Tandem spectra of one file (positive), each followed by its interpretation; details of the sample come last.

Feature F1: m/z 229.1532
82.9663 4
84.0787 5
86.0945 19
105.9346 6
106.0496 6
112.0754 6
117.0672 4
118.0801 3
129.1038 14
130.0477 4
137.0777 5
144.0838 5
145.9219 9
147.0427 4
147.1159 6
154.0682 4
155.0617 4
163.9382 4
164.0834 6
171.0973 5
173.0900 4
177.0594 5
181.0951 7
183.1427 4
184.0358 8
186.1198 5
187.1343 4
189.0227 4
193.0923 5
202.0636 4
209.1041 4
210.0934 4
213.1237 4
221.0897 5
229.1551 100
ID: The ion is C11H21N2O3+. A better scan would help confirm this. Retention 0.6 min.

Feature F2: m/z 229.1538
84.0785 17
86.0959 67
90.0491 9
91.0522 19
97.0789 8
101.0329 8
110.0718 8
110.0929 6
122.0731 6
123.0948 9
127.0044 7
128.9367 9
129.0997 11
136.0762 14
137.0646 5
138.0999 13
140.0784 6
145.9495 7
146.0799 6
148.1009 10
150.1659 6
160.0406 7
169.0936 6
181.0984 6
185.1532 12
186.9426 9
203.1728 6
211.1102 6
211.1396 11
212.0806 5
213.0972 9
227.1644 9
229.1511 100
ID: Fragments with one fitting formula: 146.0799 C6H12NO3+, 86.0959 C5H12N+. Possible markers: 86.0959 (leucine or isoleucine immonium). Formula candidates: C11H21N2O3+ (score 0.45, explains 26%). Retention 0.6 min.

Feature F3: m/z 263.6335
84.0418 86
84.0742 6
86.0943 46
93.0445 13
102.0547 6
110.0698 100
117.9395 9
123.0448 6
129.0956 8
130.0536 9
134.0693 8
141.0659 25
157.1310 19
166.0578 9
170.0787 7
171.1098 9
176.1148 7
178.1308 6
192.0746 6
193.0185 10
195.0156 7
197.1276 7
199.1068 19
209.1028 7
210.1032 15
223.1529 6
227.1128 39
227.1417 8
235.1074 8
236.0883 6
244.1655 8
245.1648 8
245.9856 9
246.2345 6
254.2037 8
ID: Unassigned. Retention 0.6 min.

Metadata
Organism listed for the study: Homo sapiens
Mass spectrometer: maXis
Extract: SPE, 100% methanol elution
Method: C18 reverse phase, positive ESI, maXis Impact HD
Medium: reinforced clostridial medium
Strain: Selenomonas noxia F0398
Setting: anaerobic
Material: culture supernatant
Data set: HMP cultures full set
Accession: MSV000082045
